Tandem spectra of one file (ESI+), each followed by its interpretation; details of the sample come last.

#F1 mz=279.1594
**>50%** 149.0236 [C8H5O3+ loss of C8H18O]
**<15%** 137.0951 279.1563 [C16H23O4+ (precursor)]
Best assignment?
Tentatively Dibutyl phthalate, CCCCOC(=O)c1ccccc1C(=O)OCCCC or a related isomer (C16H22O4, [M+H]+). Class: Benzene and substituted derivatives. Confidence 0.52. It comes off at 13.4 min.
Structure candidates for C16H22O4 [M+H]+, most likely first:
  Dibutyl phthalate, CCCCOC(=O)c1ccccc1C(=O)OCCCC (0.52)
  Diisobutyl phthalate, CC(C)COC(=O)c1ccccc1C(=O)OCC(C)C (0.07)
  Octyl hydrogen phthalate, CCCCCCCCOC(=O)c1ccccc1C(=O)O (0.05)
  none of these (0.36)

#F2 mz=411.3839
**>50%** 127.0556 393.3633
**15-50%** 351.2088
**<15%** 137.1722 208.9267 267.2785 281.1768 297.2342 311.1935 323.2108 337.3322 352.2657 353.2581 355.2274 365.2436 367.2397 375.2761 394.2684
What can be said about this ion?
The ion is C26H51O3+. This scan alone may not settle the call. It comes off at 13.5 min.

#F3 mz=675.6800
**>50%** 338.3422 [C22H44NO+]
**15-50%** 184.0735 303.3055 [C22H39+] 321.3179
**<15%** 95.0850 [C7H11+] 97.1005 [C7H13+] 99.0581 111.1175 [C8H15+] 181.0719 189.7846 245.2882 254.2468 261.2628 563.6654
Which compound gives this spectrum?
The ion is C44H87N2O2+. This scan alone may not settle the call. Confidence 0.93. It comes off at 13.7 min.

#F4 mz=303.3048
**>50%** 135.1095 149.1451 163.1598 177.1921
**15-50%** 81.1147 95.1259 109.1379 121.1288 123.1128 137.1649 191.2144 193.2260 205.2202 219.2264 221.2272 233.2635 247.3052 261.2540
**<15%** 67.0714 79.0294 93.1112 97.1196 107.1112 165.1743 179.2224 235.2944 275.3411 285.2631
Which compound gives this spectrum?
The ion is C22H39+. This scan alone may not settle the call. Much of the strong signal is not assigned to this ion. It comes off at 13.7 min.

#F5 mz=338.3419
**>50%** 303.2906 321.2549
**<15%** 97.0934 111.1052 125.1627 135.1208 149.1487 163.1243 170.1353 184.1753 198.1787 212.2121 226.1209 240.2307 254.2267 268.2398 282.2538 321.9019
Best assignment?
The ion is C22H44NO+. This scan alone may not settle the call. Much of the strong signal is not assigned to this ion. It comes off at 13.8 min.

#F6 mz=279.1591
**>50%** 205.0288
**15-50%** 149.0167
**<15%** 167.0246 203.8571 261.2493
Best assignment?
The ion is C16H23O4+. This scan alone may not settle the call. Much of the strong signal is not assigned to this ion. It comes off at 13.8 min.

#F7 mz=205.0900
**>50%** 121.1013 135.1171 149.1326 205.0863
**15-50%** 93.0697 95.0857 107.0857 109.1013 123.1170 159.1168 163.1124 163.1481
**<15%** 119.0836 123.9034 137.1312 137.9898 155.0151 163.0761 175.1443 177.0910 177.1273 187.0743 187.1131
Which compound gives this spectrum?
Fragments with one fitting formula: 159.1168 C12H15+, 123.1170 C9H15+, 109.1013 C8H13+, 95.0857 C7H11+. It comes off at 13.8 min.

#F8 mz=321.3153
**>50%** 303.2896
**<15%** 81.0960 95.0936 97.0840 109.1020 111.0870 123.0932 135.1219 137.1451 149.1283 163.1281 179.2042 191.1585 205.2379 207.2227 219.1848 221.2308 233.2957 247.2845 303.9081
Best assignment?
Ion formula probably C22H41O+. This ion alone may not settle the call. Much of the strong signal is not assigned to this ion. It comes off at 13.9 min.

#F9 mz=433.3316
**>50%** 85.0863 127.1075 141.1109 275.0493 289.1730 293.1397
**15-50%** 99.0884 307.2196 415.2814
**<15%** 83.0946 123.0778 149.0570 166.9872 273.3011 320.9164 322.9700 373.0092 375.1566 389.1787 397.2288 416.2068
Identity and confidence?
Ion formula probably C27H45O4+. This scan alone may not settle the call. Much of the strong signal is not assigned to this ion. It comes off at 13.9 min.

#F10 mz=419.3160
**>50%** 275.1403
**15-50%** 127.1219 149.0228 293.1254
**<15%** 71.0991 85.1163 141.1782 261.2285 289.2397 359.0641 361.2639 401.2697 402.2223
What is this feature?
The ion is C26H43O4+. This scan alone may not settle the call. Much of the strong signal is not assigned to this ion. It comes off at 13.9 min.

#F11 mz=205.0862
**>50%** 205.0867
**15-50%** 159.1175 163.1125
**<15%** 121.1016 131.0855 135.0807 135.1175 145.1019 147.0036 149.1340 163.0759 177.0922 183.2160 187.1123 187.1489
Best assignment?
The ion is C12H13O3+. This scan alone may not settle the call. It comes off at 14.0 min.

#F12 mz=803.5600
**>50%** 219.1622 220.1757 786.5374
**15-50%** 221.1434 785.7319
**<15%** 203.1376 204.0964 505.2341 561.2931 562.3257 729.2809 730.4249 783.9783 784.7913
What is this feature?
Ion formula probably C48H73N4O6+. The selected precursor is its M+2 isotope peak. It comes off at 14.2 min.

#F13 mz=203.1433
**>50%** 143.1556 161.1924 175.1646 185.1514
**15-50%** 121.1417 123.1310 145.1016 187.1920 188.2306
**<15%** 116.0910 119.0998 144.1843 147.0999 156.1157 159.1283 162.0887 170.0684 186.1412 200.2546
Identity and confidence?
Ion formula probably C14H19O+. This scan alone may not settle the call. Much of the strong signal is not assigned to this ion. It comes off at 14.2 min.

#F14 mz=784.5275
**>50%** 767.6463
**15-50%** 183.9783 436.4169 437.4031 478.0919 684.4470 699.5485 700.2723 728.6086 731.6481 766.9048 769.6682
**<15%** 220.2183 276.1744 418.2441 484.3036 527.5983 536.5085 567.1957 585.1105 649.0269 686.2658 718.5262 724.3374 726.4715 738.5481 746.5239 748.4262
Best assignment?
Ion formula probably C48H70N3O6+. This ion alone may not settle the call. Much of the strong signal is not assigned to this ion. It comes off at 14.2 min.

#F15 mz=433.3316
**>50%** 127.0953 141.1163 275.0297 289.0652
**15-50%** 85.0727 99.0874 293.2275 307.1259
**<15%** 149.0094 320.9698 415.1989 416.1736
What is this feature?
Ion formula probably C27H45O4+. This scan alone may not settle the call. Much of the strong signal is not assigned to this ion. It comes off at 14.3 min.

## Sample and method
Acquired on: LTQ Velos ETD
Run type: pooled QC
Method: LC-MS/MS lipidomics, positive mode
Dataset: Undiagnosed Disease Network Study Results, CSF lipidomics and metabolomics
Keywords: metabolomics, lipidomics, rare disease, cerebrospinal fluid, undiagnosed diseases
